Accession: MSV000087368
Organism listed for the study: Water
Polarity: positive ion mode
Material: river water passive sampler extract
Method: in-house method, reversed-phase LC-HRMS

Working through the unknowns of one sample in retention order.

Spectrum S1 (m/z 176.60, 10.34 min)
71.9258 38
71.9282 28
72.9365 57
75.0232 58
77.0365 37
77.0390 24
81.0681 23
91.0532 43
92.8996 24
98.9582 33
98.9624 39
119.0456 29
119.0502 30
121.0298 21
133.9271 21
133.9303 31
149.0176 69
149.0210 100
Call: Not annotated.

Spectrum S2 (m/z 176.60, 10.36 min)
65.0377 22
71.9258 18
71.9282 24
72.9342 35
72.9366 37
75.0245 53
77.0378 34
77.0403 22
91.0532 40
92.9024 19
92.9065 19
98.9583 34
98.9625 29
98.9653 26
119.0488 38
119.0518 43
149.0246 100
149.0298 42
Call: Unassigned.

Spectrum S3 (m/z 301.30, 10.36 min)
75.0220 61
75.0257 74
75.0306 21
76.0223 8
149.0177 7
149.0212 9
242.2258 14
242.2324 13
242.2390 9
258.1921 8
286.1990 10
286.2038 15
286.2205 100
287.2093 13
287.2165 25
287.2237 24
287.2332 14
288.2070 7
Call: Unassigned.

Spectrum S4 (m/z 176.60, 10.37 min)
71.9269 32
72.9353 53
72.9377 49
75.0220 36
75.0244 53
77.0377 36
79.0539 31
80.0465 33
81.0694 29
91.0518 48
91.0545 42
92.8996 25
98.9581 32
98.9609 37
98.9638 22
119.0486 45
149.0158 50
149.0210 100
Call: Unknown.

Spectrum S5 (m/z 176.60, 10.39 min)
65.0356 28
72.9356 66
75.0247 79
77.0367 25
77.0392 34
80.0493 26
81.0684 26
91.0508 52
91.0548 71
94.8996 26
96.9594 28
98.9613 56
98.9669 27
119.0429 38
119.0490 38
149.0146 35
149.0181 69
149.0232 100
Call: Unassigned.

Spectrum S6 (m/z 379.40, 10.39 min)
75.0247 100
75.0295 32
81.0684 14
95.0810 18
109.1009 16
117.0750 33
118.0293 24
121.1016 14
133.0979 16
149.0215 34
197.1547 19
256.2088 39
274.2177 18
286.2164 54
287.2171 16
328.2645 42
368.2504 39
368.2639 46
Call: Small ions: 121.1016 C9H13+, 109.1009 C8H13+.

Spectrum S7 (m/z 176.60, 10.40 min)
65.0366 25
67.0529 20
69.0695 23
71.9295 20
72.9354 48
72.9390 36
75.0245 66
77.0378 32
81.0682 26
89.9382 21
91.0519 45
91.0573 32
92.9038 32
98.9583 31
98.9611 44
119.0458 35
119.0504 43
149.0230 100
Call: No confident match or formula.

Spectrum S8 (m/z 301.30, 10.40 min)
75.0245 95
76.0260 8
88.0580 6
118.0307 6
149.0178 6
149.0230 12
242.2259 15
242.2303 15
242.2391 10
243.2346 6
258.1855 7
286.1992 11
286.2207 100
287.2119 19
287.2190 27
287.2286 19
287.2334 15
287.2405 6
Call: Unassigned.

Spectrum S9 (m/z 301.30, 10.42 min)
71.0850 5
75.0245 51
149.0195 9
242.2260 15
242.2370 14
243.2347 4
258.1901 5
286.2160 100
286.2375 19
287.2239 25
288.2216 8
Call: No confident match or formula.

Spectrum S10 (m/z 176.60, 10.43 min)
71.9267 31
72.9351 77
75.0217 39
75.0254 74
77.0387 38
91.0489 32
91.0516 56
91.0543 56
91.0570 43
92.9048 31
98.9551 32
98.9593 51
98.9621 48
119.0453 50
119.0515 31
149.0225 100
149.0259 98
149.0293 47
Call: Unassigned.

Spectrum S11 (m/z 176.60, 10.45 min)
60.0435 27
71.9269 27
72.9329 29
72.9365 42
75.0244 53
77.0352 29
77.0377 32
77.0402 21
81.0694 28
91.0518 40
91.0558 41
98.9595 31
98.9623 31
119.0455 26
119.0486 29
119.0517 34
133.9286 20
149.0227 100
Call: Unknown.

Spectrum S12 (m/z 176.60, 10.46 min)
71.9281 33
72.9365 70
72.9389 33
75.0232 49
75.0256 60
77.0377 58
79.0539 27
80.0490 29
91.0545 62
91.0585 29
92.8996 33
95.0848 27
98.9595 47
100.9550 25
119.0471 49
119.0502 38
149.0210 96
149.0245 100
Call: Not annotated.

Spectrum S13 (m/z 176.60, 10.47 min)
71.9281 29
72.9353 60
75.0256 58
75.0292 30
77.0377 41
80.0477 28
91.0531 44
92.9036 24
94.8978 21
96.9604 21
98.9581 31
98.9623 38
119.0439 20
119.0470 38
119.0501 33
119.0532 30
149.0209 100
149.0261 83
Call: No annotation.

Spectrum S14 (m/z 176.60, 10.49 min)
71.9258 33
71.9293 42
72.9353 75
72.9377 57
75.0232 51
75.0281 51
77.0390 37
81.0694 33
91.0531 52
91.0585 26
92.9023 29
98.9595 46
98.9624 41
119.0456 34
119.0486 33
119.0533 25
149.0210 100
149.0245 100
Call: No annotation.

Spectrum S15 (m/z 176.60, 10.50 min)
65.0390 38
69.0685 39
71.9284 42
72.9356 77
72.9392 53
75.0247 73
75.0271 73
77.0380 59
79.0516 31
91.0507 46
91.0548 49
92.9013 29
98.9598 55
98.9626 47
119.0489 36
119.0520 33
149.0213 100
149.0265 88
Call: No annotation.

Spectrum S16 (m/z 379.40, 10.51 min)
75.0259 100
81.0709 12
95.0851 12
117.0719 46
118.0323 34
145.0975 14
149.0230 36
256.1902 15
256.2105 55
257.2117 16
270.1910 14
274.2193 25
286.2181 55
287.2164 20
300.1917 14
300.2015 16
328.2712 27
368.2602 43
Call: Small ions: 145.0975 C6H13N2O2+.

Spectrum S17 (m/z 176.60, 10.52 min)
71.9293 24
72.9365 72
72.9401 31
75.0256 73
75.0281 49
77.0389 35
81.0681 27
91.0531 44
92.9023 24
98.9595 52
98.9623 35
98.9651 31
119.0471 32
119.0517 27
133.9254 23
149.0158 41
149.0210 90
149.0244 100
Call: Unassigned.

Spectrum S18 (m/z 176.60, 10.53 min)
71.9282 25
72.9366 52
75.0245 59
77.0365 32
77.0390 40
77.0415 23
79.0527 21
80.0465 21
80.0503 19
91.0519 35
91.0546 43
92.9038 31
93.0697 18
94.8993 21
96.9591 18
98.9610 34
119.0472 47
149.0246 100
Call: Likely inorganic or metal-containing ion. A better scan would help confirm this.

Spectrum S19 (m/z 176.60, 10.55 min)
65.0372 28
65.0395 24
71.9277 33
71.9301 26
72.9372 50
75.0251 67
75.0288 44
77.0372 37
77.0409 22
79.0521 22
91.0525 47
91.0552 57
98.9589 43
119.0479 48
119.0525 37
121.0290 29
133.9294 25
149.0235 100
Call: Likely inorganic or metal-containing ion. A better scan would help confirm this.

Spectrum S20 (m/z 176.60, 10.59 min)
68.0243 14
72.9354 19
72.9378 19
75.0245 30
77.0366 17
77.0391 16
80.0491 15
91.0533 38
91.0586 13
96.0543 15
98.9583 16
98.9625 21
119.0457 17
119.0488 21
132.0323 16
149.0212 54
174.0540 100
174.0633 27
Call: Likely inorganic or metal-containing ion. A better scan would help confirm this.

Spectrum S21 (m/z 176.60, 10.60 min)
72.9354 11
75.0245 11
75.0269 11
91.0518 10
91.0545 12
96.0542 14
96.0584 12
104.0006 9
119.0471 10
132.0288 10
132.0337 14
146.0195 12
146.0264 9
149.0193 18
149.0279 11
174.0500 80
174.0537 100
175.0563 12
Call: Likely inorganic or metal-containing ion. A better scan would help confirm this.

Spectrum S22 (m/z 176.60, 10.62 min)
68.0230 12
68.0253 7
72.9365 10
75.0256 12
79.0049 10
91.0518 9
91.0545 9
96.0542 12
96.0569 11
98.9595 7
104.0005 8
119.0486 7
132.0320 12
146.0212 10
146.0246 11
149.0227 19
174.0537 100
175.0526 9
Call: Likely inorganic or metal-containing ion. A better scan would help confirm this.

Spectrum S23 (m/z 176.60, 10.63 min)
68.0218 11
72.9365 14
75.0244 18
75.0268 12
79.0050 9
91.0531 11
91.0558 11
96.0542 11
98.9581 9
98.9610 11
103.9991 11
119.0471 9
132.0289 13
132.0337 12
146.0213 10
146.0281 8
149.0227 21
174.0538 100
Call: Likely inorganic or metal-containing ion. A better scan would help confirm this.

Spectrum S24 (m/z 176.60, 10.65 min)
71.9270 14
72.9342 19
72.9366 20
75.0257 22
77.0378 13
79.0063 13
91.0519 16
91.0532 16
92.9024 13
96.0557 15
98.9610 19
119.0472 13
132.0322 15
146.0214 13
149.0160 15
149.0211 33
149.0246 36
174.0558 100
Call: Likely inorganic or metal-containing ion. A better scan would help confirm this.

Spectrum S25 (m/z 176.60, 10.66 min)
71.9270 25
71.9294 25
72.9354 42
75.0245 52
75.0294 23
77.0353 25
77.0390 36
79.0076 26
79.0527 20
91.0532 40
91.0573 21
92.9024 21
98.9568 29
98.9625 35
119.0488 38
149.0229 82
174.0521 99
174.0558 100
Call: Likely inorganic or metal-containing ion. A better scan would help confirm this.
